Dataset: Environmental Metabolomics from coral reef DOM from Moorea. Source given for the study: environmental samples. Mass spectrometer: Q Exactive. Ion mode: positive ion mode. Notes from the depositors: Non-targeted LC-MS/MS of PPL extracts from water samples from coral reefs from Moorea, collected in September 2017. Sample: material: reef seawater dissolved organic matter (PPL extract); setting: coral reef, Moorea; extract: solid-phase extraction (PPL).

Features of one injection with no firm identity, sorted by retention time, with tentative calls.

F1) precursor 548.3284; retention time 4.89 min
main peaks (above 10% of base peak): 117.0547 [C5H9O3+] 89.0599 [C4H9O2+] 133.0861 [C6H13O3+] 87.0442 [C4H7O2+]
other peaks (below 10%): 161.0811 [C7H13O4+] 177.1124 [C8H17O4+] 131.0705 113.0598 175.0968 117.0909 531.2902 99.0804 447.3473 221.1388 249.1340 95.0493
-> [M+NH4]+ of C23H46O13, probably COC(=O)COCCOCCOCCOCCOCCOCCOCCOCCOCCOCCO.
Chance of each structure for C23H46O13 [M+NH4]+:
  0.73 COC(=O)COCCOCCOCCOCCOCCOCCOCCOCCOCCOCCO
  0.04 O=C(O)CCOCCOCCOCCOCCOCCOCCOCCOCCOCCOCCO
  0.23 not listed

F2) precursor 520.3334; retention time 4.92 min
main peaks (above 10% of base peak): 87.0442 [C4H7O2+] 89.0598 [C4H9O2+] 113.0598 [C6H9O2+] 133.0860 [C6H13O3+] 131.0704 [C6H11O3+]
other peaks (below 10%): 175.0966 [C8H15O4+] 95.0492 [C6H7O+] 157.0862 [C8H13O3+] 177.1124 [C8H17O4+] 117.0911 219.1230 439.2545 201.1124 520.3361 [precursor] 139.0757 97.0649 245.1387 447.3474
-> [M+NH4]+ of C22H46O12, probably undecaethylene glycol, OCCOCCOCCOCCOCCOCCOCCOCCOCCOCCOCCO.
Chance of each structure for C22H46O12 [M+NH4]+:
  0.71 undecaethylene glycol, OCCOCCOCCOCCOCCOCCOCCOCCOCCOCCOCCO
  0.29 not listed

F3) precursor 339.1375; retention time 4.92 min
main peaks (above 10% of base peak): 339.1382 [precursor] 212.0015 [C8H6NO4S+ loss of C8H17N] 153.1388 [C9H17N2+ loss of C7H6O4S] 117.0548 [C5H9O3+] 184.9906 [C7H5O4S+ loss of C9H18N2]
other peaks (below 10%): 187.0061 [C7H7O4S+ loss of C9H16N2] 239.0486 [C10H11N2O3S+ loss of C6H12O] 294.0797 [C14H16NO4S+ loss of C2H7N] 215.1069 [C14H15O2+ loss of C2H8N2O2S] 257.0591 [C10H13N2O4S+ loss of C6H10] 321.1378 229.1224 [C15H17O2+ loss of CH6N2O2S] 173.0963 [C12H13O+ loss of C4H10N2O3S] 275.1282 [C16H19O4+ loss of H4N2S] 243.1383 [C16H19O2+ loss of H4N2O2S] 109.0650 [C7H9O+] 303.1593 119.0857 [C9H11+] 187.1122 [C13H15O+ loss of C3H8N2O3S] 129.0912 [C7H13O2+] 161.0963 [C11H13O+ loss of C5H10N2O3S] 201.0904 [C13H13O2+ loss of C3H10N2O2S] 95.0493 [C6H7O+] 145.1014 105.0699 [C8H9+] 137.0601 [C8H9O2+] 261.1115 [C15H17O4+ loss of CH6N2S] 293.1386
-> Ion formula probably C16H23N2O4S+.

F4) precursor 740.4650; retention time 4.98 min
main peaks (above 10% of base peak): 89.0598 [C4H9O2+] 133.0860 [C6H13O3+] 87.0442 [C4H7O2+] 177.1124 [C8H17O4+]
other peaks (below 10%): 131.0704 [C6H11O3+] 175.0967 221.1386 117.0911 723.4367 219.1230 447.3463
-> [M+NH4]+ of C32H66O17, probably HO-PEG16-OH, OCCOCCOCCOCCOCCOCCOCCOCCOCCOCCOCCOCCOCCOCCOCCOCCO.
Chance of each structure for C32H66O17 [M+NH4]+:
  0.84 HO-PEG16-OH, OCCOCCOCCOCCOCCOCCOCCOCCOCCOCCOCCOCCOCCOCCOCCOCCO
  0.16 not listed

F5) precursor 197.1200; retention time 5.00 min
main peaks (above 10% of base peak): 179.1069 [C11H15O2+ loss of H2O] 197.1173 [precursor] 135.1169 [C10H15+ loss of CH2O3] 133.1013 [C10H13+ loss of CH2O2 + H2O] 107.0856 [C8H11+ loss of C3H6O3] 161.0963 [C11H13O+ loss of 2 H2O] 137.0599 [C8H9O2+ loss of C3H8O] 137.0962 [C9H13O+ loss of C2H4O2] 119.0857 [C9H11+ loss of C2H6O3] 93.0700 [C7H9+ loss of C4H8O3] 109.0649 [C7H9O+ loss of C4H8O2]
other peaks (below 10%): 105.0700 [C8H9+ loss of C3H8O3] 165.0550 95.0492 [C6H7O+ loss of C5H10O2] 123.0805 [C8H11O+ loss of C3H6O2] 121.0649 [C8H9O+ loss of C3H8O2] 109.1013 [C8H13+ loss of C3H4O3] 95.0857 [C7H11+ loss of C4H6O3] 137.0236 91.0543 [C7H7+ loss of C4H10O3] 151.1119 [C10H15O+ loss of CH2O2] 165.0914 [C10H13O2+ loss of CH4O] 165.0744 123.0442 [C7H7O2+ loss of C4H10O] 81.0701 [C6H9+ loss of C5H8O3] 169.0863 [C9H13O3+ loss of C2H4] 151.0757 [C9H11O2+ loss of C2H6O] 141.0549
-> Likely formula C11H16O3 ([M+H]+, ion C11H17O3+).
Chance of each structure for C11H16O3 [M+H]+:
  0.29 Loliolide, CC1(C)CC(O)CC2(C)OC(=O)C=C12
  0.71 not listed

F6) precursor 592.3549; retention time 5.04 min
main peaks (above 10% of base peak): 117.0548 [C5H9O3+] 89.0599 [C4H9O2+] 133.0861 [C6H13O3+] 87.0442 [C4H7O2+] 177.1124 [C8H17O4+] 161.0812 [C7H13O4+]
other peaks (below 10%): 113.0598 [C6H9O2+] 131.0703 [C6H11O3+] 175.0963 117.0911 447.3467 95.0491 205.1077 221.1394 157.0866 249.1336 575.3338 219.1234 103.0392 201.1130
-> [M+NH4]+ of C25H50O14, probably COC(=O)COCCOCCOCCOCCOCCOCCOCCOCCOCCOCCOCCO.
Chance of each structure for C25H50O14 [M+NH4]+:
  0.73 COC(=O)COCCOCCOCCOCCOCCOCCOCCOCCOCCOCCOCCO
  0.27 not listed

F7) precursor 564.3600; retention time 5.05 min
main peaks (above 10% of base peak): 87.0441 [C4H7O2+] 89.0597 [C4H9O2+] 113.0597 [C6H9O2+] 133.0859 [C6H13O3+] 131.0703 [C6H11O3+]
other peaks (below 10%): 95.0491 [C6H7O+] 177.1122 [C8H17O4+] 157.0860 [C8H13O3+] 175.0965 [C8H15O4+] 117.0910 [C6H13O2+] 219.1228 201.1121 483.2802 139.0753 564.3596 [precursor] 97.0648 447.3470
-> [M+NH4]+ of C24H50O13, probably dodecaethylene glycol, OCCOCCOCCOCCOCCOCCOCCOCCOCCOCCOCCOCCO.
Chance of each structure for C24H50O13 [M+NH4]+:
  0.86 dodecaethylene glycol, OCCOCCOCCOCCOCCOCCOCCOCCOCCOCCOCCOCCO
  0.14 not listed

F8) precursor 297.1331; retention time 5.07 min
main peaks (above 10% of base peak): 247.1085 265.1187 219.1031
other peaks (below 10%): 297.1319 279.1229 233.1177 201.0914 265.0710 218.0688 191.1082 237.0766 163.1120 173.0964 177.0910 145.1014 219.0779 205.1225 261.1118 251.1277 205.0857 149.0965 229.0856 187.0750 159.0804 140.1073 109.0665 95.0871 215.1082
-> Likely calcium adduct ion: CaC9H25N2O6+.

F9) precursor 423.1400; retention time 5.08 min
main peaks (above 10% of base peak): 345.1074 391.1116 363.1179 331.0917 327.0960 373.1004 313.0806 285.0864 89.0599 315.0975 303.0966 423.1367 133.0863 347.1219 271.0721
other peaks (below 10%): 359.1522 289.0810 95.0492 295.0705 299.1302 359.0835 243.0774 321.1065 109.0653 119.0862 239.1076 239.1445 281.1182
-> Likely formula C19H22N2O9 ([M+H]+, ion C19H23N2O9+).

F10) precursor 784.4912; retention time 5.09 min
main peaks (above 10% of base peak): 89.0598 [C4H9O2+] 133.0860 [C6H13O3+] 87.0442 [C4H7O2+] 177.1124 [C8H17O4+]
other peaks (below 10%): 131.0704 [C6H11O3+] 175.0967 [C8H15O4+] 221.1388 117.0911 447.3483 767.4651 113.0598 219.1224
-> [M+NH4]+ of C34H70O18, probably HO-PEG17-OH, OCCOCCOCCOCCOCCOCCOCCOCCOCCOCCOCCOCCOCCOCCOCCOCCOCCO.
Chance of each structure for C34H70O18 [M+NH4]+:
  0.87 HO-PEG17-OH, OCCOCCOCCOCCOCCOCCOCCOCCOCCOCCOCCOCCOCCOCCOCCOCCOCCO
  0.13 not listed

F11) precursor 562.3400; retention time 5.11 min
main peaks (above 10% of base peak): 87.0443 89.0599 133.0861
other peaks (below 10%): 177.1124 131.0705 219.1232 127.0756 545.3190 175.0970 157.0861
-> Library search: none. Candidate ion formulas, none certain: C28H52NO8S+ (96% of fragment height). Small ions: 133.0861 C6H13O3+, 89.0599 C4H9O2+, 87.0443 C4H7O2+. Commonly read as 133.0861 (polyethylene glycol unit), 89.0599 (polyethylene glycol unit), though other structures fit.

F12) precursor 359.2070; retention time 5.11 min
main peaks (above 10% of base peak): 227.1433 [C16H19O+ loss of C2H12O6] 255.1380 [C17H19O2+ loss of CH12O5] 209.1327 [C16H17+ loss of C2H14O7] 287.1640 [C18H23O3+ loss of H8O4] 131.0856 213.1275 [C15H17O+ loss of C3H14O6] 195.1170 [C15H15+ loss of C3H16O7] 147.0805 [C10H11O+] 115.0754 [C6H11O2+] 237.1276 215.1434 [C15H19O+ loss of C3H12O6] 159.0806 [C11H11O+] 157.1013 [C12H13+] 197.1326 [C15H17+ loss of C3H14O7] 243.1380 [C16H19O2+ loss of C2H12O5] 185.1325 [C14H17+ loss of C4H14O7] 225.1279 [C16H17O+ loss of C2H14O6] 143.0856 [C11H11+] 183.1169 [C14H15+ loss of C4H16O7] 199.1482 [C15H19+ loss of C3H12O7] 177.0911 [C11H13O2+ loss of C7H18O5] 105.0700 [C8H9+] 93.0700 [C7H9+] 269.1537 [C18H21O2+ loss of H10O5] 273.1484 [C17H21O3+ loss of CH10O4] 81.0701 [C6H9+] 171.1168 [C13H15+ loss of C5H16O7] 95.0856 [C7H11+]
-> Ion formula probably C18H31O7+.

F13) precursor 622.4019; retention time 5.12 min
main peaks (above 10% of base peak): 103.0755 [C5H11O2+] 89.0599 [C4H9O2+] 133.0861 [C6H13O3+] 147.1016 [C7H15O3+] 87.0442 [C4H7O2+] 177.1128 [C8H17O4+]
other peaks (below 10%): 165.0549 [C9H9O3+] 605.3752 [C27H57O14+ loss of NH3] 131.0708 [C6H11O3+] 447.3468 116.0709 175.0760 141.0549 164.0711 227.1078 109.0648 257.9164 93.0700 99.0441 209.0809 279.1218 100.8640 117.0913
-> Tentatively COCCOCCOCCOCCOCCOCCOCCOCCOCCOCCOCCOCCOCCO (C27H56O14, [M+NH4]+).
Chance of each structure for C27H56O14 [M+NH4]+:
  0.63 COCCOCCOCCOCCOCCOCCOCCOCCOCCOCCOCCOCCOCCO
  0.37 not listed

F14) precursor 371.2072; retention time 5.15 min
main peaks (above 10% of base peak): 93.0700 [C7H9+] 153.0912 [C9H13O2+] 225.1280 [C16H17O+ loss of C3H14O6] 121.0649 [C8H9O+] 139.0755 [C8H11O2+] 99.0442 [C5H7O2+] 151.0756 [C9H11O2+] 155.0858 [C12H11+] 211.1122 197.1327 [C15H17+ loss of C4H14O7] 207.1178 [C16H15+ loss of C3H16O7] 157.1013 [C12H13+] 173.0965 [C12H13O+ loss of C7H18O6] 187.1118 [C13H15O+ loss of C6H16O6] 183.1170 [C14H15+ loss of C5H16O7] 285.1484 [C18H21O3+ loss of CH10O4] 195.1174 [C15H15+ loss of C4H16O7] 81.0701 [C6H9+] 213.1278 253.1233 [C17H17O2+ loss of C2H14O5] 109.0650 [C7H9O+] 147.0807 [C10H11O+] 143.0860 [C11H11+] 243.1380 [C16H19O2+ loss of C3H12O5] 145.1015 105.0700 [C8H9+] 172.0883 [C12H12O+•] 107.0857 [C8H11+]
-> Ion formula probably C19H31O7+.

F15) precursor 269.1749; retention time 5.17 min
main peaks (above 10% of base peak): 89.0598 181.0860 [C10H13O3+ loss of C5H12O] 269.1747 [precursor] 195.1380 [C12H19O2+ loss of C3H6O2] 237.1486 [C14H21O3+ loss of CH4O]
other peaks (below 10%): 159.0806 139.0754 [C8H11O2+ loss of C7H14O2] 153.0911 [C9H13O2+ loss of C6H12O2] 187.0755 177.1274 [C12H17O+ loss of C3H8O3] 135.0805 [C9H11O+ loss of C6H14O3] 159.1169 [C12H15+ loss of C3H10O4] 177.0912 219.1021 117.0699 191.1066 195.1016 163.1118 93.0699 131.0856 107.0856 237.0395 187.1114 237.0954 219.1373 145.0648 205.1224 163.0754
-> Likely formula C15H24O4 ([M+H]+, ion C15H25O4+).

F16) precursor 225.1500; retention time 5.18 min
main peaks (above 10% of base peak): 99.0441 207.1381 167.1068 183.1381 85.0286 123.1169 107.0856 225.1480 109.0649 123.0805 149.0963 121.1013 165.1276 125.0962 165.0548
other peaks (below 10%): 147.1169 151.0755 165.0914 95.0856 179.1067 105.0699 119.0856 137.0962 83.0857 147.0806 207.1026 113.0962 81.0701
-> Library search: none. No confident formula. Mass differences fit C2H4O2 to 165.1276. Small ions: 167.1068 C10H15O2+, 165.1276 C11H17O+, 165.0914 C10H13O2+, 151.0755 C9H11O2+, 149.0963 C10H13O+, 147.1169 C11H15+, 137.0962 C9H13O+, 125.0962 C8H13O+, 123.1169 C9H15+, 123.0805 C8H11O+, 121.1013 C9H13+, 119.0856 C9H11+, 113.0962 C7H13O+, 109.0649 C7H9O+, 107.0856 C8H11+, 105.0699 C8H9+, 99.0441 C5H7O2+, 95.0856 C7H11+, 85.0286 C4H5O2+, 83.0857 C6H11+.

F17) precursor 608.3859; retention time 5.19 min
main peaks (above 10% of base peak): 87.0441 [C4H7O2+] 89.0597 [C4H9O2+] 113.0597 [C6H9O2+] 133.0859 [C6H13O3+] 131.0703 [C6H11O3+]
other peaks (below 10%): 95.0491 [C6H7O+] 177.1122 [C8H17O4+] 157.0860 [C8H13O3+] 117.0910 [C6H13O2+] 175.0965 [C8H15O4+] 201.1121 219.1228 447.3470 139.0753 97.0648 527.3062 608.3862 [precursor] 245.1382 101.0598
-> [M+NH4]+ of C26H54O14, probably HO-PEG13-OH, OCCOCCOCCOCCOCCOCCOCCOCCOCCOCCOCCOCCOCCO. Likely class: Organooxygen compounds.
Chance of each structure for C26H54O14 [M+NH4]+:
  0.79 HO-PEG13-OH, OCCOCCOCCOCCOCCOCCOCCOCCOCCOCCOCCOCCOCCO
  0.21 not listed

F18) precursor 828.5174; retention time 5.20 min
main peaks (above 10% of base peak): 89.0599 [C4H9O2+] 133.0861 [C6H13O3+] 87.0442 [C4H7O2+] 177.1124 [C8H17O4+]
other peaks (below 10%): 131.0705 [C6H11O3+] 175.0969 117.0913 221.1386 447.3466 113.0598
-> [M+NH4]+ of C36H74O19, probably OCCOCCOCCOCCOCCOCCOCCOCCOCCOCCOCCOCCOCCOCCOCCOCCOCCOCCO.
Chance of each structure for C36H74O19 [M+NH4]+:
  0.70 OCCOCCOCCOCCOCCOCCOCCOCCOCCOCCOCCOCCOCCOCCOCCOCCOCCOCCO
  0.30 not listed

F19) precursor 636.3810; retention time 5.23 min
main peaks (above 10% of base peak): 117.0547 [C5H9O3+] 89.0598 [C4H9O2+] 133.0861 [C6H13O3+] 161.0810 [C7H13O4+]
other peaks (below 10%): 177.1124 [C8H17O4+] 87.0442 [C4H7O2+] 117.0909 131.0704 619.3553 249.1334 175.0967 636.3817 [precursor] 221.1388 447.3475
-> [M+NH4]+ of C27H54O15, probably COC(=O)COCCOCCOCCOCCOCCOCCOCCOCCOCCOCCOCCOCCO.
Chance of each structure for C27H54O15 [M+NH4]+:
  0.74 COC(=O)COCCOCCOCCOCCOCCOCCOCCOCCOCCOCCOCCOCCO
  0.06 O=C(O)CCOCCOCCOCCOCCOCCOCCOCCOCCOCCOCCOCCOCCO
  0.20 not listed
